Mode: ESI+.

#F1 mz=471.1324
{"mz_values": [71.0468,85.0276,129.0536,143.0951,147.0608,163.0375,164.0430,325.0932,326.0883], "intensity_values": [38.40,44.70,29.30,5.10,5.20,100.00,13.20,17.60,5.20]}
Likely metal adduct ion. (p = 0.58). Elutes at 5.7 min.

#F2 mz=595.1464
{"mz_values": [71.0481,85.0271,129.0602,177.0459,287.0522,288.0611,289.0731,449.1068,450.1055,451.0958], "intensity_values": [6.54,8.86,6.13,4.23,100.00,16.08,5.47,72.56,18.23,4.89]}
C30H27O13+; most likely C30H26O13 as [M+H]+. No structure assigned. (p = 0.73). Elutes at 5.7 min.
Candidates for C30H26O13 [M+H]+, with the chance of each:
Tiliroside, O=C(C=Cc1ccc(O)cc1)OCC1OC(Oc2c(-c3ccc(O)cc3)oc3cc(O)cc(O)c3c2=O)C(O)C(O)C1O (10%)
buddlenoid A, O=C(C=Cc1ccc(O)cc1)OCC1OC(Oc2cc(O)c3c(=O)c(O)c(-c4ccc(O)cc4)oc3c2)C(O)C(O)C1O (5%)
O=C(C=Cc1ccc(O)cc1)OCC1OC(Oc2cc3c(O)cc(=O)cc-3oc2-c2ccc(O)c(O)c2)C(O)C(O)C1O (4%)
7-O-(4-Hydroxycinnamoyl) astragalin, O=C(C=Cc1ccc(O)cc1)Oc1cc(O)c2c(=O)c(OC3OC(CO)C(O)C(O)C3O)c(-c3ccc(O)cc3)oc2c1 (3%)
something else (78%)
Peaks:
71.0481 C4H7O+
85.0271 C4H5O2+

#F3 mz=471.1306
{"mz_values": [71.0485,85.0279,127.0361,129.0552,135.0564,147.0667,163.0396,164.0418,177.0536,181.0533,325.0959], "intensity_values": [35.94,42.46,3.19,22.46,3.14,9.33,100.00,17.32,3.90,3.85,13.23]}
Likely metal adduct ion. (p = 0.58). Elutes at 5.9 min.

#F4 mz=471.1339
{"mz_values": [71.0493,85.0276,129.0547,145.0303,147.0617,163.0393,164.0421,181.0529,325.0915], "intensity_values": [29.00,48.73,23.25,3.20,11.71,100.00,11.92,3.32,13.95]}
Likely metal adduct ion. (p = 0.58). Elutes at 5.9 min.

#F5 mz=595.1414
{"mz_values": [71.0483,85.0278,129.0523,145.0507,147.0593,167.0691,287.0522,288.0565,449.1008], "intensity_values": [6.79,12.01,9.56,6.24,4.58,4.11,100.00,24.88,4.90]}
[M+H]+ of C30H26O13; a weak lead is Tiliroside, O=C(C=Cc1ccc(O)cc1)OCC1OC(Oc2c(-c3ccc(O)cc3)oc3cc(O)cc(O)c3c2=O)C(O)C(O)C1O or something close to it. Class: Flavonoids. (p = 0.66). Elutes at 6.1 min.
Candidates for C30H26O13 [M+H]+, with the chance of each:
Tiliroside, O=C(C=Cc1ccc(O)cc1)OCC1OC(Oc2c(-c3ccc(O)cc3)oc3cc(O)cc(O)c3c2=O)C(O)C(O)C1O (38%)
something else (62%)
Peaks:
71.0483 C4H7O+
85.0278 C4H5O2+
145.0507 C6H9O4+
167.0691 C9H11O3+
449.1008 C28H17O6+

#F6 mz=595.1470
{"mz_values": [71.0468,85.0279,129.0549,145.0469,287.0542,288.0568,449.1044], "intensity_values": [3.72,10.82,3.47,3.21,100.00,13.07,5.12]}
C30H27O13+; most likely C30H26O13 as [M+H]+. No structure assigned. (p = 0.72). Elutes at 6.2 min.
Candidates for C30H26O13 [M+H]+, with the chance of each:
Tiliroside, O=C(C=Cc1ccc(O)cc1)OCC1OC(Oc2c(-c3ccc(O)cc3)oc3cc(O)cc(O)c3c2=O)C(O)C(O)C1O (10%)
buddlenoid A, O=C(C=Cc1ccc(O)cc1)OCC1OC(Oc2cc(O)c3c(=O)c(O)c(-c4ccc(O)cc4)oc3c2)C(O)C(O)C1O (5%)
O=C(C=Cc1ccc(O)cc1)OCC1OC(Oc2cc3c(O)cc(=O)cc-3oc2-c2ccc(O)c(O)c2)C(O)C(O)C1O (4%)
7-O-(4-Hydroxycinnamoyl) astragalin, O=C(C=Cc1ccc(O)cc1)Oc1cc(O)c2c(=O)c(OC3OC(CO)C(O)C(O)C3O)c(-c3ccc(O)cc3)oc2c1 (3%)
something else (78%)
Peaks:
85.0279 C4H5O2+
287.0542 C15H11O6+

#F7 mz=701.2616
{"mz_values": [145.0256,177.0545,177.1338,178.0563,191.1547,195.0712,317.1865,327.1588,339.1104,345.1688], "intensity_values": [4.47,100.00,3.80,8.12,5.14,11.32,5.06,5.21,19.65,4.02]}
Ion formula probably C32H45O17+. (p = 0.60). Elutes at 8.1 min.
Peaks:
177.0545 C10H9O3+
317.1865 C23H25O+
327.1588 C20H23O4+
339.1104 C16H19O8+
345.1688 C20H25O5+

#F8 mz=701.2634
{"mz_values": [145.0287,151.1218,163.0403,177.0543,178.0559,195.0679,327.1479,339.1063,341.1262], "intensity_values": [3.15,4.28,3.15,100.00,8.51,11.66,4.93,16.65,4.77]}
Ion formula probably C32H45O17+. (p = 0.60). Elutes at 8.1 min.
Peaks:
177.0543 C10H9O3+
339.1063 C16H19O8+
341.1262 C16H21O8+

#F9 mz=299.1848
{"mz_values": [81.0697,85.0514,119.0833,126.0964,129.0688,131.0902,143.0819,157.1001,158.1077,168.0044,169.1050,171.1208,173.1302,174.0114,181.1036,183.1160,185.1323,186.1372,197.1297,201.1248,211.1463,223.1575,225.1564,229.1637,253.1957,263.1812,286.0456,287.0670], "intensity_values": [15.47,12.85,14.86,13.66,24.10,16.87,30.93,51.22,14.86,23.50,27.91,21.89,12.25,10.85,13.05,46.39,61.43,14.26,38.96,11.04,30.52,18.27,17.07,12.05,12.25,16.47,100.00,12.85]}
Ion formula probably C16H27O5+. Some main peaks are unassigned, so the spectrum may be mixed. Elutes at 8.4 min.

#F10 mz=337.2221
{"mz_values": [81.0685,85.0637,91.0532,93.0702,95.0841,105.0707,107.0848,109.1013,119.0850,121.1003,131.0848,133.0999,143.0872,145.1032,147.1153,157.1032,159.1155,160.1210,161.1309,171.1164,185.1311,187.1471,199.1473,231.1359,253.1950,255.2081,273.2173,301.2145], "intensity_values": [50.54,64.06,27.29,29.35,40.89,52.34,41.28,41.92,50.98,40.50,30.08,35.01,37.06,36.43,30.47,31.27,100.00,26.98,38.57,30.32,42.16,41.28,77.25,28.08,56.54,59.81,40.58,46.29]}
Ion formula probably C17H29N4O3+. This spectrum alone may not be enough to confirm it. (p = 0.54). Elutes at 11.9 min.
Peaks:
81.0685 C6H9+
85.0637 C5H9O+
91.0532 C7H7+
93.0702 C7H9+
95.0841 C7H11+
105.0707 C8H9+
107.0848 C8H11+
109.1013 C8H13+
119.0850 C9H11+
121.1003 C9H13+
131.0848 C10H11+
133.0999 C10H13+
143.0872 C11H11+
147.1153 C11H15+
159.1155 C12H15+
161.1309 C12H17+
171.1164 C13H15+
185.1311 C14H17+
187.1471 C14H19+
199.1473 C15H19+
231.1359 C15H19O2+
255.2081 C14H27N2O2+

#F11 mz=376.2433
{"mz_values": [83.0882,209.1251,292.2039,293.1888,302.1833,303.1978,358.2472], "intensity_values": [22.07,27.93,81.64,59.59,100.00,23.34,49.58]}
Ion formula probably C22H34NO4+. A better scan would help confirm this. Elutes at 12.8 min.

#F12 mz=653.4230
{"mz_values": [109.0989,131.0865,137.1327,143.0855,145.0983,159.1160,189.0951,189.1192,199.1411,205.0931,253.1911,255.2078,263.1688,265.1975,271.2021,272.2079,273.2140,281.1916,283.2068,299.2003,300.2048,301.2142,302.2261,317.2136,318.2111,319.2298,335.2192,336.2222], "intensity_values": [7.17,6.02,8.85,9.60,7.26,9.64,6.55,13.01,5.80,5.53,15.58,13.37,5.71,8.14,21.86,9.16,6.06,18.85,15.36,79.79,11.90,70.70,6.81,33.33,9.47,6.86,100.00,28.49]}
Ion formula probably C36H61O10+. (p = 0.51). Elutes at 13.0 min.
Peaks:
131.0865 C10H11+
137.1327 C10H17+
143.0855 C11H11+
159.1160 C12H15+
255.2078 C19H27+
281.1916 C20H25O+
283.2068 C20H27O+
299.2003 C20H27O2+
301.2142 C20H29O2+
317.2136 C20H29O3+
319.2298 C20H31O3+
335.2192 C20H31O4+

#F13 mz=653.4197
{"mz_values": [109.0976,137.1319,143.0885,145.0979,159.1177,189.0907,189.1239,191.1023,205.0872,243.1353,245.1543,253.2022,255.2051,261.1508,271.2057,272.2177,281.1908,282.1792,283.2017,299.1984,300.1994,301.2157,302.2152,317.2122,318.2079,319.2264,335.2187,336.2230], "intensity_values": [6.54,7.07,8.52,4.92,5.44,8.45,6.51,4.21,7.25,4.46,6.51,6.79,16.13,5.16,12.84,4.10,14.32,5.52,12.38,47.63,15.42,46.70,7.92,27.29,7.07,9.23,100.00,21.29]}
Ion formula probably C36H61O10+. (p = 0.51). Elutes at 13.0 min.
Peaks:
137.1319 C10H17+
159.1177 C12H15+
189.0907 C12H13O2+
205.0872 C12H13O3+
243.1353 C16H19O2+
245.1543 C16H21O2+
261.1508 C16H21O3+
271.2057 C19H27O+
281.1908 C20H25O+
299.1984 C20H27O2+
301.2157 C20H29O2+
317.2122 C20H29O3+
319.2264 C20H31O3+
335.2187 C20H31O4+

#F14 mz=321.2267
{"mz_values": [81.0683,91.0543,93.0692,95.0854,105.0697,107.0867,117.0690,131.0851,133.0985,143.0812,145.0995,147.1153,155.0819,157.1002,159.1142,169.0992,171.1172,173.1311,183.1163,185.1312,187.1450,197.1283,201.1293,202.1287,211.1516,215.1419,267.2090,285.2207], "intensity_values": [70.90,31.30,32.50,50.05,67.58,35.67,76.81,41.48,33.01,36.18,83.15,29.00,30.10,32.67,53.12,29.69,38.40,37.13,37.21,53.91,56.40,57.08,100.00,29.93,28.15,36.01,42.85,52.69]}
Ion formula probably C16H33O6+. This spectrum alone may not be enough to confirm it. Some main peaks are unassigned, so the spectrum may be mixed. Elutes at 13.2 min.

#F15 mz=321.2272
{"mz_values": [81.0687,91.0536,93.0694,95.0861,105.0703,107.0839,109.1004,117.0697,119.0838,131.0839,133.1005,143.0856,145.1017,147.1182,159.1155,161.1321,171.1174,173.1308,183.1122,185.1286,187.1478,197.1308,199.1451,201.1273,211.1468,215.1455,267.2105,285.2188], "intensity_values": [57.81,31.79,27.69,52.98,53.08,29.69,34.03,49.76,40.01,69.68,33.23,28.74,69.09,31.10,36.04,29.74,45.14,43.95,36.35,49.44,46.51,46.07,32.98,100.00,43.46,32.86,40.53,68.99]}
Ion formula probably C16H33O6+. This spectrum alone may not be enough to confirm it. (p = 0.57). Elutes at 13.2 min.
Peaks:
81.0687 C6H9+
91.0536 C7H7+
93.0694 C7H9+
95.0861 C7H11+
105.0703 C8H9+
107.0839 C8H11+
109.1004 C8H13+
117.0697 C9H9+
119.0838 C9H11+
131.0839 C10H11+
133.1005 C10H13+
143.0856 C11H11+
147.1182 C11H15+
159.1155 C12H15+
161.1321 C12H17+
171.1174 C13H15+
173.1308 C13H17+
187.1478 C14H19+

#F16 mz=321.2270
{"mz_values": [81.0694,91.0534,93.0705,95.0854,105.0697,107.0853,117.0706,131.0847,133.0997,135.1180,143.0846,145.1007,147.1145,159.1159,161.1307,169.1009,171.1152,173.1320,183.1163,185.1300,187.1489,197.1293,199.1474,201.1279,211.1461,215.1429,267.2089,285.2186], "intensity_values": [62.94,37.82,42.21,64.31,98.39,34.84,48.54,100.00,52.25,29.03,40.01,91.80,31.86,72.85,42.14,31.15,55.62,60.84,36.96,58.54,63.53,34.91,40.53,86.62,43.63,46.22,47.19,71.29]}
Ion formula probably C16H33O6+. This spectrum alone may not be enough to confirm it. (p = 0.65). Elutes at 13.2 min.
Peaks:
81.0694 C6H9+
91.0534 C7H7+
93.0705 C7H9+
95.0854 C7H11+
105.0697 C8H9+
107.0853 C8H11+
117.0706 C9H9+
131.0847 C10H11+
133.0997 C10H13+
135.1180 C10H15+
143.0846 C11H11+
159.1159 C12H15+
161.1307 C12H17+
169.1009 C13H13+
171.1152 C13H15+
173.1320 C13H17+
187.1489 C14H19+

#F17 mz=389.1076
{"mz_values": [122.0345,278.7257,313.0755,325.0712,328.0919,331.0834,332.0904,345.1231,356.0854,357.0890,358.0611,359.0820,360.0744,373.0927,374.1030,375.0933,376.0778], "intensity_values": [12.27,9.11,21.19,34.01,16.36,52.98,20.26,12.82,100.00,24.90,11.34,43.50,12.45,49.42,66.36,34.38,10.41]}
Likely iron adduct ion: FeC15H27NO7+. (p = 0.69). Elutes at 13.2 min.

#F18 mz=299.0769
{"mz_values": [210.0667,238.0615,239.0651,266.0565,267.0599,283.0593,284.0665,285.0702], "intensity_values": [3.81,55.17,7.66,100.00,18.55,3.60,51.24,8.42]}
Likely metal adduct ion. (p = 0.77). Elutes at 13.4 min.

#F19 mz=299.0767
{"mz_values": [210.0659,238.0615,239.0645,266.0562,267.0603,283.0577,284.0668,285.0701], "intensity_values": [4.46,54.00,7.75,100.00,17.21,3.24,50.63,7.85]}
Likely metal adduct ion. (p = 0.77). Elutes at 13.4 min.

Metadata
Species: Eremophila flabellata
Acquired on: micrOTOF-Q II
Study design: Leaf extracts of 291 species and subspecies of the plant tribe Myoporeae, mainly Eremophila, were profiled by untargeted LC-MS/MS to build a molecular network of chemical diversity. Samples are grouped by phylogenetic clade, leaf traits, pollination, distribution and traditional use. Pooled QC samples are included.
Phylogenetic clade: h12
Setting: eremean
Material: leaf extract
Data set: Plant tribe Myoporeae: 291 species and subspecies
